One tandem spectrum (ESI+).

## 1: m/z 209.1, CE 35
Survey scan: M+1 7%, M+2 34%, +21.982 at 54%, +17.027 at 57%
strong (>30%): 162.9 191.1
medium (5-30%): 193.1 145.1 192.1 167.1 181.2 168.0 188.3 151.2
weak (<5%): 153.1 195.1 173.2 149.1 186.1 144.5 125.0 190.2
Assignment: Ion formula probably C9H13N4O2+. The call may need more than this one scan. Elutes at 730 s.

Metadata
Listed for the study as a whole: Medicago truncatula, blank sample
Mass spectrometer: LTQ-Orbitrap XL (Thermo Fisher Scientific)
Sample: organism: Medicago truncatula; tissue: shoot; treatment: 18O-labeled; cultivar: Jemalong A17
Project: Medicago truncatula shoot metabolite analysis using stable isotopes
